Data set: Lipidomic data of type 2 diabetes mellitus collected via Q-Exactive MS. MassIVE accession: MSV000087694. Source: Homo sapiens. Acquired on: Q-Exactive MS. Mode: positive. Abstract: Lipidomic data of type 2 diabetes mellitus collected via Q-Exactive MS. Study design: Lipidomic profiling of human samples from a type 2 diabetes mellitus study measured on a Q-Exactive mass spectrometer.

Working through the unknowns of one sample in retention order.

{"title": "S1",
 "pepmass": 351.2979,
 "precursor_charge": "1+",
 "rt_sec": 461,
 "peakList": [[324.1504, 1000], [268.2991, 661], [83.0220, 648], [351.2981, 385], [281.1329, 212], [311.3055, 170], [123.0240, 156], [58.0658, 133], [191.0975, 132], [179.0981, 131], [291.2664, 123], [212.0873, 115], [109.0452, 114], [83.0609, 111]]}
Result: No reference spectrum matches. No confident formula. Low-mass fragments fit 83.0609 C4H7N2+.

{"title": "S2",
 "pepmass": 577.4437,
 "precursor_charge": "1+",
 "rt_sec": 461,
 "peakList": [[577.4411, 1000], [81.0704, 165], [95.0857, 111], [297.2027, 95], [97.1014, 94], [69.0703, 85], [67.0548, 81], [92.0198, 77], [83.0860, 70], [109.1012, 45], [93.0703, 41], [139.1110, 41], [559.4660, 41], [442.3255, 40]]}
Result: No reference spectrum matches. No confident formula. Low-mass fragments fit 109.1012 C8H13+, 97.1014 C7H13+, 95.0857 C7H11+, 93.0703 C7H9+, 83.0860 C6H11+, 81.0704 C6H9+, 69.0703 C5H9+, 67.0548 C5H7+.

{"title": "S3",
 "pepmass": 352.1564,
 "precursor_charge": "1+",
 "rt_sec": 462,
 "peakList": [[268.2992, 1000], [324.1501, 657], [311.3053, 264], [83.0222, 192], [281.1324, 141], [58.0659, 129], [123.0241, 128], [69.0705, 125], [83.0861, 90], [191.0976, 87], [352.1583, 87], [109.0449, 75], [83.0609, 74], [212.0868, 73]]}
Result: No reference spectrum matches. No confident formula. Low-mass fragments fit 83.0861 C6H11+, 83.0609 C4H7N2+, 69.0705 C5H9+.
